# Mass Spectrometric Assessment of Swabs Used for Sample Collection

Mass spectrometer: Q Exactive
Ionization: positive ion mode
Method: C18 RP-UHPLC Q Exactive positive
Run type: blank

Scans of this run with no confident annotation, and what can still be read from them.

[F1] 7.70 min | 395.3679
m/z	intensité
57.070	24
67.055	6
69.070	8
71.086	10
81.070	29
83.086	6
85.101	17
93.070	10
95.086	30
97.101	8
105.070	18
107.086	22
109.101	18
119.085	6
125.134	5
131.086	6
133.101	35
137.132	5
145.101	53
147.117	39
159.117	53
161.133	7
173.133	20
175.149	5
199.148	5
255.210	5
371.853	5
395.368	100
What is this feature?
Likely formula C29H50O2 ([M+H-2H2O]+, ion C29H47+).
Peak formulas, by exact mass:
  57.070 = C4H9+
  67.055 = C5H7+
  69.070 = C5H9+
  71.086 = C5H11+
  81.070 = C6H9+
  83.086 = C6H11+
  85.101 = C6H13+
  93.070 = C7H9+
  95.086 = C7H11+
  97.101 = C7H13+
  105.070 = C8H9+
  107.086 = C8H11+
  109.101 = C8H13+
  119.085 = C9H11+
  131.086 = C10H11+
  133.101 = C10H13+
  137.132 = C10H17+
  145.101 = C11H13+
  147.117 = C11H15+
  159.117 = C12H15+
  161.133 = C12H17+
  173.133 = C13H17+
  175.149 = C13H19+
  199.148 = C15H19+
  395.368 = precursor

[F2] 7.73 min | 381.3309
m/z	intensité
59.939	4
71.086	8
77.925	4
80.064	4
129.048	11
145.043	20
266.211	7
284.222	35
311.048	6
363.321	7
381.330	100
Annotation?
Precursor loses H2O to 363.321. Low-mass fragments fit 71.086 C5H11+. No formula scored well. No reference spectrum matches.

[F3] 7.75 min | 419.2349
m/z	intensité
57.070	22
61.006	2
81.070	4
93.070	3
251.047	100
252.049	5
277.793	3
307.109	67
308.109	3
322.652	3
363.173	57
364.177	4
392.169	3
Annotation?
Tentatively CC(C)(C)c1ccc(OP(=O)(O)Oc2ccccc2C(C)(C)C)c(C(C)(C)C)c1 or a related isomer (C24H35O4P, [M+H]+). Class: Organic phosphoric acids and derivatives.
Peak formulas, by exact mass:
  57.070 = C4H9+
  251.047 = C12H12O4P+
  307.109 = C16H20O4P+
  363.173 = C20H28O4P+ (C4H8 lost)
Candidates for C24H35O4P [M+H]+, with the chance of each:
  CC(C)(C)c1ccc(OP(=O)(O)Oc2ccccc2C(C)(C)C)c(C(C)(C)C)c1: 0.22
  CC(C)(C)c1ccc(OP(=O)(O)Oc2ccc(C(C)(C)C)cc2C(C)(C)C)cc1 (in silico): 0.05
  other: 0.73
